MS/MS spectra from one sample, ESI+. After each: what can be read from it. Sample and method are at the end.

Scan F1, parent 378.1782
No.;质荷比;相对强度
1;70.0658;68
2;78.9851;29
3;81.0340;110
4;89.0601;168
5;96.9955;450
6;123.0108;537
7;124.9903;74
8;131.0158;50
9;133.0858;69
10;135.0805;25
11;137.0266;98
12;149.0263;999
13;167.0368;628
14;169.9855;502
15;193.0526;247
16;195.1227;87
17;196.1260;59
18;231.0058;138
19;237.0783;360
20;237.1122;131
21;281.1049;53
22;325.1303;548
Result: Ion formula probably C13H32NO9S+. Observed at 123 s.

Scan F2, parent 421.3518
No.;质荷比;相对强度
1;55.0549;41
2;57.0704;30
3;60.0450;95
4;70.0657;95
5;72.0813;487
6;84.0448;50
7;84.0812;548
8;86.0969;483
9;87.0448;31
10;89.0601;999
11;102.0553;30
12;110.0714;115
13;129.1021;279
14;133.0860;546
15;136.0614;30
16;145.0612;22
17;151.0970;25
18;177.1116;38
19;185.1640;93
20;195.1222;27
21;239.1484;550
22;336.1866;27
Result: Fragments with one fitting formula: 89.0601 C4H9O2+, 84.0812 C5H10N+, 72.0813 C4H10N+. Commonly read as 89.0601 (polyethylene glycol unit), 84.0812 (lysine or pipecolate immonium), though other structures fit. Observed at 123 s.

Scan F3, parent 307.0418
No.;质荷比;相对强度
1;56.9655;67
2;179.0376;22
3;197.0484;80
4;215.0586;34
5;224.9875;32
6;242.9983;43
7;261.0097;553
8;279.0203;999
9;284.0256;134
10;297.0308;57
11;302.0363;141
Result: Likely metal adduct ion. Observed at 141 s.

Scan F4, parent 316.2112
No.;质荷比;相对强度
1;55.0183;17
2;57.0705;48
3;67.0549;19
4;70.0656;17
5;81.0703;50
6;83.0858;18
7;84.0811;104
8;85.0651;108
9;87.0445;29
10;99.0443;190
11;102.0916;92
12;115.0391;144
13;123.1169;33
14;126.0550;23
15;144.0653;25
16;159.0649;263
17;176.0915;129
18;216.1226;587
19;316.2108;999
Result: [M+H]+ of C16H29NO5; a weak lead is COC(=O)CCC(=O)OCCN1C(C)(C)CC(O)CC1(C)C or something close to it. Observed at 124 s.
Chance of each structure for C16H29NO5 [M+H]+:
COC(=O)CCC(=O)OCCN1C(C)(C)CC(O)CC1(C)C: 38%
C=C(CC(=O)OC)OOCCN1C(C)(C)CC(O)CC1(C)C: 6%
COC(=O)CCC(=O)OCCN1C(C)(C)CCC(O)C1(C)C: 3%
something else: 53%

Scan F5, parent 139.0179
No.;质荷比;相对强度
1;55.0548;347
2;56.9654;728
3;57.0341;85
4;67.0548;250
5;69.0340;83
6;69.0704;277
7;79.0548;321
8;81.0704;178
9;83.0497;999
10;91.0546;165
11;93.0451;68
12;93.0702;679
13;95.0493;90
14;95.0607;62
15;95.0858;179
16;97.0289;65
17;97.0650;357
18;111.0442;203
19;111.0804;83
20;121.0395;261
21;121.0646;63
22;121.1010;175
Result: Fragments with one fitting formula: 57.0341 C3H5O+, 55.0548 C4H7+. Observed at 143 s.

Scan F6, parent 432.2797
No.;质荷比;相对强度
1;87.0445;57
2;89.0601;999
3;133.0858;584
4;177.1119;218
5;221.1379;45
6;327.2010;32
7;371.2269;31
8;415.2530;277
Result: Likely Nonaethylene glycol, OCCOCCOCCOCCOCCOCCOCCOCCOCCO (C18H38O10, [M+NH4]+). Likely class: Organooxygen compounds. Observed at 129 s.
Chance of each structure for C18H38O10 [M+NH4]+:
Nonaethylene glycol, OCCOCCOCCOCCOCCOCCOCCOCCOCCO: 88%
something else: 12%

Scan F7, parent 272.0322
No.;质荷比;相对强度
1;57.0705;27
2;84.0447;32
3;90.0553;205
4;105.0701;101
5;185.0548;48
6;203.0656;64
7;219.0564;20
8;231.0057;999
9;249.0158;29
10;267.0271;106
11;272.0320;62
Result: Fragments with one fitting formula: 105.0701 C8H9+, 90.0553 C3H8NO2+. Candidate ion formulas, none certain: C11H11ClNO5+ 0.24. Observed at 123 s.

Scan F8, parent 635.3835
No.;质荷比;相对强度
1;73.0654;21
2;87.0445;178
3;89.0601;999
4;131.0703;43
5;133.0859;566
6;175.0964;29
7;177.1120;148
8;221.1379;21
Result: Likely HO-PEG14-OH, OCCOCCOCCOCCOCCOCCOCCOCCOCCOCCOCCOCCOCCOCCO (C28H58O15, [M+H]+). Likely class: Organooxygen compounds. Observed at 135 s.
Chance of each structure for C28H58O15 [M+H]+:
HO-PEG14-OH, OCCOCCOCCOCCOCCOCCOCCOCCOCCOCCOCCOCCOCCOCCO: 83%
something else: 17%

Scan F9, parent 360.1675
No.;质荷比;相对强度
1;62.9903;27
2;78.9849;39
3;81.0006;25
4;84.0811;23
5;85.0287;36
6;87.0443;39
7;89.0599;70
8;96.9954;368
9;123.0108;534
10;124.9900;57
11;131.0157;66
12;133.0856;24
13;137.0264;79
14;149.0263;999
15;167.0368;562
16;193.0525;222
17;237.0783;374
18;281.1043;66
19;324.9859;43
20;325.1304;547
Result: Neutral losses: H2O + NH3 to 325.1304. Fragments with one fitting formula: 89.0599 C4H9O2+. Observed at 122 s.

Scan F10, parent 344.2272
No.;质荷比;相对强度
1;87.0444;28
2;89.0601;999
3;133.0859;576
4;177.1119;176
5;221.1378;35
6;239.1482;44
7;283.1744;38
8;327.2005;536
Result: Neutral losses: NH3 to 327.2005. Tentatively heptaethylene glycol, OCCOCCOCCOCCOCCOCCOCCO (C14H30O8, [M+NH4]+). Likely class: Organooxygen compounds. Observed at 125 s.
Chance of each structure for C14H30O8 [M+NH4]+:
heptaethylene glycol, OCCOCCOCCOCCOCCOCCOCCO: 63%
something else: 37%

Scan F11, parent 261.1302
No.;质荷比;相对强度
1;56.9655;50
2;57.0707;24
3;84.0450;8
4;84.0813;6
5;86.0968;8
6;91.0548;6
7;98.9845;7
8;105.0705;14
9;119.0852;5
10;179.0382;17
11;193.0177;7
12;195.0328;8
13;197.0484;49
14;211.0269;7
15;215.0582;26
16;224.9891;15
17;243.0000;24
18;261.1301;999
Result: Fragments with one fitting formula: 105.0705 C8H9+, 91.0548 C7H7+, 57.0707 C4H9+. Observed at 118 s.

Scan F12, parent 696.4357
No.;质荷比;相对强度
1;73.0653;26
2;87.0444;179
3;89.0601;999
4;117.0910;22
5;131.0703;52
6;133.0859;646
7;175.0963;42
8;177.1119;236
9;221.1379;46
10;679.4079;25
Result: Likely HO-PEG15-OH, OCCOCCOCCOCCOCCOCCOCCOCCOCCOCCOCCOCCOCCOCCOCCO (C30H62O16, [M+NH4]+). Likely class: Organooxygen compounds. Observed at 135 s.
Chance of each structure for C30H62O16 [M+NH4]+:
HO-PEG15-OH, OCCOCCOCCOCCOCCOCCOCCOCCOCCOCCOCCOCCOCCOCCOCCO: 89%
something else: 11%

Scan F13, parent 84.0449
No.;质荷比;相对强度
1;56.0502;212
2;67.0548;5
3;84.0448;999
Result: Neutral losses: CO to 56.0502. C4H6NO+; most likely C4H5NO as [M+H]+. No structure assigned. Observed at 126 s.

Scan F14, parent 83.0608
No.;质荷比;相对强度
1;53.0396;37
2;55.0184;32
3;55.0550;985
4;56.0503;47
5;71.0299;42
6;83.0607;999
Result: C4H7N2+; most likely C4H6N2 as [M+H]+. No structure assigned. Observed at 131 s.

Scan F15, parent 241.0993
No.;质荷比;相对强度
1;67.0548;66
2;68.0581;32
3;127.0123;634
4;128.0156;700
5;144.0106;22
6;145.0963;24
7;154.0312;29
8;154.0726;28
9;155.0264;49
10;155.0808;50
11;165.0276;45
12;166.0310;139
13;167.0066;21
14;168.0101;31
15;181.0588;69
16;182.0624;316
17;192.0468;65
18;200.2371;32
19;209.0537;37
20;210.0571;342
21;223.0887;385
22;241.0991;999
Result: Reads as iron adduct ion (FeC10H21N2O+). Observed at 141 s.

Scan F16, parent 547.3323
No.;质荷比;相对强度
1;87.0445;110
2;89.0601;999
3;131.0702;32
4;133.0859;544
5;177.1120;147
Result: [M+H]+ of C24H50O13; probably dodecaethylene glycol, OCCOCCOCCOCCOCCOCCOCCOCCOCCOCCOCCOCCO or a near isomer. Observed at 133 s.
Chance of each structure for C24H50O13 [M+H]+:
dodecaethylene glycol, OCCOCCOCCOCCOCCOCCOCCOCCOCCOCCOCCOCCO: 42%
something else: 58%

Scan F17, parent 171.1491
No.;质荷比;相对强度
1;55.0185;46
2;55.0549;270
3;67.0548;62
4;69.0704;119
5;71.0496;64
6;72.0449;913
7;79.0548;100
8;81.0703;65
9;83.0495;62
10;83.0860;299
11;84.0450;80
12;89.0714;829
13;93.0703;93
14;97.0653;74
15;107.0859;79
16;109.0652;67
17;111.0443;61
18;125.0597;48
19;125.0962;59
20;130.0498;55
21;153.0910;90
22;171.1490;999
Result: C9H19N2O+; most likely C9H18N2O as [M+H]+. No structure assigned. Observed at 125 s.
Chance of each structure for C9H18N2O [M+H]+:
3-Cyclohexyl-1,1-dimethylurea, CN(C)C(=O)NC1CCCCC1: 46%
something else: 54%

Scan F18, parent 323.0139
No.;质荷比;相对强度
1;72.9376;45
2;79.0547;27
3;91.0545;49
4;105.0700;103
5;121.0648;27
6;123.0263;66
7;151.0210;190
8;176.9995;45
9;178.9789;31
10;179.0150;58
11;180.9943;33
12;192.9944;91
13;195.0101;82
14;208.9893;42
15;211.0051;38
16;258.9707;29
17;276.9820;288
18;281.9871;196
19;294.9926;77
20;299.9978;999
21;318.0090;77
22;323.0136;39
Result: Reads as iron adduct ion (FeC12H15N2O3S+). Observed at 122 s.

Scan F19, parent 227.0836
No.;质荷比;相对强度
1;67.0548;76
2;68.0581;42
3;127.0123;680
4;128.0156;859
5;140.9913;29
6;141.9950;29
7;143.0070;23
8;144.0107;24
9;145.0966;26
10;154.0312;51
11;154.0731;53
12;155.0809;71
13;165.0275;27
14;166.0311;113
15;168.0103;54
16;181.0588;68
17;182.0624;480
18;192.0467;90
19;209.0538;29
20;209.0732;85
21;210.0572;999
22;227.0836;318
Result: Reads as iron adduct ion (FeC9H19N2O+). Observed at 130 s.

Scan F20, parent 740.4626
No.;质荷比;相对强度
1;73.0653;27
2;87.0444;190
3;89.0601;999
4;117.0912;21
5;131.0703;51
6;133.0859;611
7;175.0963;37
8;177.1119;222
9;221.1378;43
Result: Likely HO-PEG16-OH, OCCOCCOCCOCCOCCOCCOCCOCCOCCOCCOCCOCCOCCOCCOCCOCCO (C32H66O17, [M+NH4]+). Observed at 136 s.
Chance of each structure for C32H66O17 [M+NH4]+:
HO-PEG16-OH, OCCOCCOCCOCCOCCOCCOCCOCCOCCOCCOCCOCCOCCOCCOCCOCCO: 83%
something else: 17%

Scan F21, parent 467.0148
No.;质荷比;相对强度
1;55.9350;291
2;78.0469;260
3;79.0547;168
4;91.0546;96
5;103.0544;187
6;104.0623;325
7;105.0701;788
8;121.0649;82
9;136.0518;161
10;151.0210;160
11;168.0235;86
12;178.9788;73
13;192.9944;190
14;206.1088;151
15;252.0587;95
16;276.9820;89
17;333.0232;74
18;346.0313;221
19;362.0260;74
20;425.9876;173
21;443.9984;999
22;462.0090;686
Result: Reads as iron adduct ion (FeC17H17NO11+). Observed at 119 s.

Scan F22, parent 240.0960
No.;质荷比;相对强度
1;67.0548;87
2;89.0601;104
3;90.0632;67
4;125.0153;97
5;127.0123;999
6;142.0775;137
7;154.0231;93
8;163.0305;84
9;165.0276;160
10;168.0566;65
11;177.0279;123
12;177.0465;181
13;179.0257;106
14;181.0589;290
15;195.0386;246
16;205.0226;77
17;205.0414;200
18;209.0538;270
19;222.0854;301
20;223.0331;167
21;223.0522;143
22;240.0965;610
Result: Neutral losses: H2O to 222.0854, CH5N to 209.0538, C2H7N to 195.0386. Fragments with one fitting formula: 89.0601 C4H9O2+. Observed at 125 s.

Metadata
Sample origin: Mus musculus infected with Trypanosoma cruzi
Instrument: q-exactive plus
Treatment: Trypanosoma cruzi infection
Health: chronic Chagas disease
Material: left ventricle, outer wall
Data set: chronic-stage Chagas disease - inner vs outer left ventricle (mouse)
Accession: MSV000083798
